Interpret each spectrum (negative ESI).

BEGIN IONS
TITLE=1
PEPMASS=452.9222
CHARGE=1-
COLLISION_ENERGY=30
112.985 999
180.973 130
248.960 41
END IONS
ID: Reads as salt cluster ion (C7H7O14Na6-). Confidence 0.96. RT = 6.6 min

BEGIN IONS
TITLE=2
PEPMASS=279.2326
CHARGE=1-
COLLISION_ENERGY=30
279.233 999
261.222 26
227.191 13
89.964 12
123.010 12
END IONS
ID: Ion formula C18H31O2-; adduct and structure open. Possibly formed in the source. RT = 6.6 min

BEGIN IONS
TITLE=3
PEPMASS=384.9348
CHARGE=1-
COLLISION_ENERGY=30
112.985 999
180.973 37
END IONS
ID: Reads as salt cluster ion (C6O6F9Na2-). Confidence 0.96. RT = 6.6 min

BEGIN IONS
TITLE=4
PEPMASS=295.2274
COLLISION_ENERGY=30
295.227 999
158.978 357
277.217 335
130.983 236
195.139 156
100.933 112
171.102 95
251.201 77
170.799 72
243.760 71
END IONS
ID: Ion formula C18H31O3-; adduct and structure open. RT = 6.6 min

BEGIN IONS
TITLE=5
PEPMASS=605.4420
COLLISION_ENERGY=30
112.985 999
605.443 689 C36H61O7- precursor
293.211 621 C18H29O3-
295.228 446 C18H31O3-
311.222 427 C18H31O4-
291.196 390 C18H27O3-
248.960 294
209.118 211 C12H17O3-
309.207 205 C18H29O4-
171.102 199 C9H15O3-
334.242 196
106.849 188
146.115 180
374.254 163
END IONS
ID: Tentative composition C36H61O7-. This scan alone may not settle the call. Confidence 0.77. The spectrum may be mixed. RT = 6.7 min

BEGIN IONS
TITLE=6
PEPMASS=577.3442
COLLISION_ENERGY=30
277.122 999
146.082 120 C6H12NO3-
217.119 87 C9H17N2O4-
509.331 63
130.033 60 C5H8NOS-
174.955 42 C4ClN2O4-
281.248 41 C18H33O2-
304.914 41
147.059 36
436.717 28
269.001 26
92.935 25
412.966 24
509.897 23
340.266 23
171.827 21
195.954 21
END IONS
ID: C29H54ClN2O5S-; most likely C29H54N2O5S as [M+Cl]-. No structure assigned. This ion alone may not settle the call. Confidence 0.84. RT = 6.7 min

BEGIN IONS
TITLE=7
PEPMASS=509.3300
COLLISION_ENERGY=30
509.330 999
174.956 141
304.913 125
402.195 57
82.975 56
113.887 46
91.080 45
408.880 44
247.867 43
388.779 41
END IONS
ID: Tentative composition C29H49O5S-. This ion alone may not settle the call. RT = 6.7 min

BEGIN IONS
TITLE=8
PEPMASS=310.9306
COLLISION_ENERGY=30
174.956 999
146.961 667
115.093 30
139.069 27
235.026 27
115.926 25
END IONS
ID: Likely inorganic or metal-containing ion. Confidence 0.65. The spectrum may be mixed. RT = 6.7 min

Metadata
Organism: Helicoverpa armigera
Instrument: Thermo Fusion Tribrid Orbitrap
This injection: method: negative mode; treatment: artificial diet with rCanPI-7 protease inhibitor; time: early response (0.5-6 h); material: whole larvae; medium: artificial diet; sample source: Early
Project: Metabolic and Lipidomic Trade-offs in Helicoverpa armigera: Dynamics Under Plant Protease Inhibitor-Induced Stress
